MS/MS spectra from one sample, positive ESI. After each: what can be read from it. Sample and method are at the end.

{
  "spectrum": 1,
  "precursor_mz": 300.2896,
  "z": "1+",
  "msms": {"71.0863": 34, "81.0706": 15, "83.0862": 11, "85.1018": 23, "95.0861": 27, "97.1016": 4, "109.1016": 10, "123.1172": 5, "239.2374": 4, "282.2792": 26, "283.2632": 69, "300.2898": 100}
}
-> Likely Palmitoylethanolamide, CCCCCCCCCCCCCCCC(=O)NCCO or a close isomer (C18H37NO2, [M+H]+). Likely class: Organonitrogen compounds. Confidence 0.75. Elutes at 13.9 min.
Candidates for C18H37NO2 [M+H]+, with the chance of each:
- Palmitoylethanolamide, CCCCCCCCCCCCCCCC(=O)NCCO: 0.75
- 2-aminoethyl hexadecanoate, CCCCCCCCCCCCCCCC(=O)OCCN: 0.04
- other: 0.21

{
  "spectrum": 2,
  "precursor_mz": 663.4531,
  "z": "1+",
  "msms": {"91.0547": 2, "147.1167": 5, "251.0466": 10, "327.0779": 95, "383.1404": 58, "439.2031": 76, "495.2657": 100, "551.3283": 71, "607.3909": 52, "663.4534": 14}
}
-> Tentative formulas, best first: C42H64O4P+ 0.62; C44H59N2O3+ 0.10. If right, neutral C42H63O4P, [M+H]+. Losses from the precursor: C4H8 to 607.3909. Elutes at 13.9 min.

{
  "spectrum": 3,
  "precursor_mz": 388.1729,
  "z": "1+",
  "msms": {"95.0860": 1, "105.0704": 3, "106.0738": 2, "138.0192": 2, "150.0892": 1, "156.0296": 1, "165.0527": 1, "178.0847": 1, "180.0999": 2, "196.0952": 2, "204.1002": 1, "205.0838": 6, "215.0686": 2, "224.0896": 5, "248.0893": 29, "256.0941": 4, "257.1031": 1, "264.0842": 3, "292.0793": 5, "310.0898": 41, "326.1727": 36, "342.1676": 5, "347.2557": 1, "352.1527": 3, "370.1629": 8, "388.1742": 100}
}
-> Ion C19H27NNaO6+, likely [M+Na]+ of C19H27NO6; structure open. Confidence 0.96. Elutes at 13.9 min.
Candidates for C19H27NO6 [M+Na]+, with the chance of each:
- Harzianic acid, CCCC=CC=CC(O)=C1C(=O)C(CC(O)(C(=O)O)C(C)C)N(C)C1=O: 0.44
- CCCC=CC=CC(O)=C1C(=O)NC(CC(O)(C(=O)O)C(C)CC)C1=O (in silico): 0.03
- other: 0.53

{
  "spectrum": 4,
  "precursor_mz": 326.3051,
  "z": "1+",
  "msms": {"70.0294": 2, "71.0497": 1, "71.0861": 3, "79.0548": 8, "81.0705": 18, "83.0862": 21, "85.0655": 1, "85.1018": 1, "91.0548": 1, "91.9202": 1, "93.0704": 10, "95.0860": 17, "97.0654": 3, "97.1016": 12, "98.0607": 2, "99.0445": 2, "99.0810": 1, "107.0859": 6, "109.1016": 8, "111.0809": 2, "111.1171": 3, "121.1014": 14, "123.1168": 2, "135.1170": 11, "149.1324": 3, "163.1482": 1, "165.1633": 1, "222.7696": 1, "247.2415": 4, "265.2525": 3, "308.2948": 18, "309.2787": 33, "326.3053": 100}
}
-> Tentatively the lipid NAE 18:1 (C20H39NO2, [M+H]+). Confidence 0.52. Elutes at 14.0 min.

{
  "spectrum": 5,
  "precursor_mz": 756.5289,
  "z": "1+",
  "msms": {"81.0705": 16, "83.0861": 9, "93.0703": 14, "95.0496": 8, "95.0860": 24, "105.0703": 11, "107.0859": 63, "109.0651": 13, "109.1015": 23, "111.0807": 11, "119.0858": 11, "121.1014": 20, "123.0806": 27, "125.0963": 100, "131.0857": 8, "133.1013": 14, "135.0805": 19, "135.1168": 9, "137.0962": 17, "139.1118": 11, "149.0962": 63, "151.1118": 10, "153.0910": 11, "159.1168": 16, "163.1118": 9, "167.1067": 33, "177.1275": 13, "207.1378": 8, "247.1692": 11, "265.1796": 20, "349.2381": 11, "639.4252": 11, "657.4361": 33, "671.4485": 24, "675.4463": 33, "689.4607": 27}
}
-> Tentatively COCC1(O)OC(C2CC(C)C(C3(C)CCC(C4(C)CC(C)C5(OC(CC6CCC(C)C(C(C)C(=O)O)O6)CC(OC)C5C)O4)O3)O2)C(C)CC1C or a related isomer (C41H70O11, [M+NH4]+). Confidence 0.52. Elutes at 14.0 min.

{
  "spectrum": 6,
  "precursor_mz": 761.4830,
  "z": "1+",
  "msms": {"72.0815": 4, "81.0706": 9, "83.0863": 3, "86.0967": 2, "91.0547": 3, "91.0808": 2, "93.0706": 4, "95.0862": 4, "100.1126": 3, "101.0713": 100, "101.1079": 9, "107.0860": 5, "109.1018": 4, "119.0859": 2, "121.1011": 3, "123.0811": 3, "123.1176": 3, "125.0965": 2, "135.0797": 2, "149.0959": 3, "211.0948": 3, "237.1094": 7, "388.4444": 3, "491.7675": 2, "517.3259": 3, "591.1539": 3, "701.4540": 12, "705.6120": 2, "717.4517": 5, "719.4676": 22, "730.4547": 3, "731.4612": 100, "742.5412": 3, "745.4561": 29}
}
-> Ion formula probably C41H70NaO11+. A better scan would help confirm this. Elutes at 14.0 min.

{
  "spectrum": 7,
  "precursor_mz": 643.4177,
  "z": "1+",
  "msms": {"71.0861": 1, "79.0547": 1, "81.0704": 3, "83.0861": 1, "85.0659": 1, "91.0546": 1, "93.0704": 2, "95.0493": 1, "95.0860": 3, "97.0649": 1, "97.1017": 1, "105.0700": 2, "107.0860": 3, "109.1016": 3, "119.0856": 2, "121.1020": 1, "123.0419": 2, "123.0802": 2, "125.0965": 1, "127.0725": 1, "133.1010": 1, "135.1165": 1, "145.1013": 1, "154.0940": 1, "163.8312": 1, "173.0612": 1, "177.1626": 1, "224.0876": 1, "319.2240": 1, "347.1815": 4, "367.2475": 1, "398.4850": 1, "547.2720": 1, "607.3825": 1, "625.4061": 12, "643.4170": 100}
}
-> Ion formula probably C36H60NaO8+. Confidence 0.60. Elutes at 14.1 min.

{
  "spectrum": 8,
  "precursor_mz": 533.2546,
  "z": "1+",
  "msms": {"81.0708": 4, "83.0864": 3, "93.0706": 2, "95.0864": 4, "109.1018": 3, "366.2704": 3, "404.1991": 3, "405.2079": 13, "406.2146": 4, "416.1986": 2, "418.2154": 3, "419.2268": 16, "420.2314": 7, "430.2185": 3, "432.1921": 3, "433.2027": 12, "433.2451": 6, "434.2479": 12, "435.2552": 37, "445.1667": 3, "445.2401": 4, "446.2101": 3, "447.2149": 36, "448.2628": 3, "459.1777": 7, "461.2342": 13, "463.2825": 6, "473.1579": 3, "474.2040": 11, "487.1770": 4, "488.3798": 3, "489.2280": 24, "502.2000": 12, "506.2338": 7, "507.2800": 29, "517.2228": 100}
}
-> Tentative formulas, best first: C27H42NaO7S+ 0.19. Elutes at 14.1 min.

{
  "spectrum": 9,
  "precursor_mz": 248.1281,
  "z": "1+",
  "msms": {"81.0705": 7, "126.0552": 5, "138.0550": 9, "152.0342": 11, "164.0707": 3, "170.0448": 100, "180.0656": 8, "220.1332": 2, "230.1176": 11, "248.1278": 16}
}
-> Composition C14H18NO3+; not identified further. Some main peaks are unassigned, so the spectrum may be mixed. Elutes at 14.1 min.

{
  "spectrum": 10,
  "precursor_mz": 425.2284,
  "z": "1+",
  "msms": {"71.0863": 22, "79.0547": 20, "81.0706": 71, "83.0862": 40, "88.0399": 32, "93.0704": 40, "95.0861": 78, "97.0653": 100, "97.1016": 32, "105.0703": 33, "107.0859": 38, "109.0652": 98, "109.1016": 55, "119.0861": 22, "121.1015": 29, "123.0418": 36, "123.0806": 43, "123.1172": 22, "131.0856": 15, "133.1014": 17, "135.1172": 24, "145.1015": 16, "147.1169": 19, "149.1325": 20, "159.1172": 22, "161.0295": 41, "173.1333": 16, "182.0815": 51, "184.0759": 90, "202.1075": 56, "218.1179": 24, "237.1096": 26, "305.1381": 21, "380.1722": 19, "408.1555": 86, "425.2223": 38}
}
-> Tentative formulas, best first: C21H33N2O7+ 0.31. Losses from the precursor: C2H7N to 380.1722. Fragments with one fitting formula: 109.1016 C8H13+, 109.0652 C7H9O+, 97.0653 C6H9O+, 95.0861 C7H11+, 81.0706 C6H9+. Elutes at 14.1 min.

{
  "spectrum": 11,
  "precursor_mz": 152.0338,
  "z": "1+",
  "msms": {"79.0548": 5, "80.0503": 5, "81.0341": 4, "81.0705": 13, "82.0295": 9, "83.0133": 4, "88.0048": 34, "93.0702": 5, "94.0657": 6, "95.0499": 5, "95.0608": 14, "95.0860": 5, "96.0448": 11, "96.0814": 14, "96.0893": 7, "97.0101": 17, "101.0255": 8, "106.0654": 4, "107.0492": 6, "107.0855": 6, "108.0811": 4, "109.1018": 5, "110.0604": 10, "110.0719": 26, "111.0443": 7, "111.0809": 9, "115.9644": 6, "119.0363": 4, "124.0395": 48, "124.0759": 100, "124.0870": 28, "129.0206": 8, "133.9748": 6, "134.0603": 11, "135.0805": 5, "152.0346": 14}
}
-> Losses from the precursor: CO to 124.0395. Fragments with one fitting formula: 124.0395 C6H6NO2+, 96.0448 C5H6NO+, 82.0295 C4H4NO+, 80.0503 C5H6N+. Elutes at 14.1 min.

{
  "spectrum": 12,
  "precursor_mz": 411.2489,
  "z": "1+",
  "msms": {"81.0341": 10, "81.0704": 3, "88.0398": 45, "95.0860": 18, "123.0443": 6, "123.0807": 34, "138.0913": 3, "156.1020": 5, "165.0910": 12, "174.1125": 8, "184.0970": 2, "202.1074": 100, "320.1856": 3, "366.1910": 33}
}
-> Tentative formulas, best first: C21H35N2O6+ 0.83. Losses from the precursor: C2H7N to 366.1910. Fragments with one fitting formula: 174.1125 C8H16NO3+, 123.0807 C8H11O+, 95.0860 C7H11+, 88.0398 C3H6NO2+, 81.0341 C5H5O+. Elutes at 14.2 min.

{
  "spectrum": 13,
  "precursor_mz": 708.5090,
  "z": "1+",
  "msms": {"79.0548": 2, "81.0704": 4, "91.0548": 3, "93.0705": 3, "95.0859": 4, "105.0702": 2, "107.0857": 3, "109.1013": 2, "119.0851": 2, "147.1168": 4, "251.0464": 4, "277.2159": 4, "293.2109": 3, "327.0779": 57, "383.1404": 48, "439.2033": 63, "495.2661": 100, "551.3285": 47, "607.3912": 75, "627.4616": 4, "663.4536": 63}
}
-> Tentative formulas, best first: C37H76NO7P2+ 0.57. If right, neutral C37H75NO7P2, [M+H]+. Losses from the precursor: C2H7N to 663.4536. Elutes at 14.2 min.

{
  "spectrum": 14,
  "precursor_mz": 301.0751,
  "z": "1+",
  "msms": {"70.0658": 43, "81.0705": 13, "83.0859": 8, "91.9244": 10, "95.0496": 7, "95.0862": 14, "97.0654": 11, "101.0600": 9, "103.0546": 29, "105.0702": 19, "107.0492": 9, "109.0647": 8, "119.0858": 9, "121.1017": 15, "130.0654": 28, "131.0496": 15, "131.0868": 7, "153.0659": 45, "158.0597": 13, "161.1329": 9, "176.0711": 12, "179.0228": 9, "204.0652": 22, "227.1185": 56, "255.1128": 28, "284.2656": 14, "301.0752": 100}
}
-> Fragments with one fitting formula: 130.0654 C9H8N+, 121.1017 C9H13+, 105.0702 C8H9+, 103.0546 C8H7+, 70.0658 C4H8N+. Elutes at 14.2 min.

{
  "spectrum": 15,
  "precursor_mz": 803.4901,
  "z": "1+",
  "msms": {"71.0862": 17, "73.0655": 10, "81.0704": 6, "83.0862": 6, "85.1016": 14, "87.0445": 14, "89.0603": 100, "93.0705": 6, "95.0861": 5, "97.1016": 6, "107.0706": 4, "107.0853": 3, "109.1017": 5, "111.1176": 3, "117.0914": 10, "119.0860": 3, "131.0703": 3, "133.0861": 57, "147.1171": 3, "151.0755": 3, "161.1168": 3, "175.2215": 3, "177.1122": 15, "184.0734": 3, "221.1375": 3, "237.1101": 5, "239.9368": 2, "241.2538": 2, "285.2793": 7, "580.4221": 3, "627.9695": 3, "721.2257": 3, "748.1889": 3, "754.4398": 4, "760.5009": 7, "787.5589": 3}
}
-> Ion C43H72NaO12+, likely [M+Na]+ of C43H72O12; structure open. This ion alone may not settle the call. Confidence 0.77. Elutes at 14.2 min.

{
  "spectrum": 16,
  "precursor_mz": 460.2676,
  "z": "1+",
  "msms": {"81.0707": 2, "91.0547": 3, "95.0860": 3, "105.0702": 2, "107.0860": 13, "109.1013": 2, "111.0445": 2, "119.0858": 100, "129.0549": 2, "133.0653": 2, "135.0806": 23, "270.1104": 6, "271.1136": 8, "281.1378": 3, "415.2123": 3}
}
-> Ion C25H35N5NaO2+, likely [M+Na]+ of C25H35N5O2; structure open. A better scan would help confirm this. Confidence 0.76. Elutes at 14.2 min.
Candidates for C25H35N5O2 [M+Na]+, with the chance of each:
- N=C(N)c1ccc(OCCCC2CCN(CCCOc3ccc(C(=N)N)cc3)CC2)cc1: 0.12
- other: 0.88

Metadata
Instrument: Q Exactive
Sample metadata: run type: medium control; extract: methanol; medium: SY
Dataset: Comparative genomics metabolomics analysis of Streptomyces species
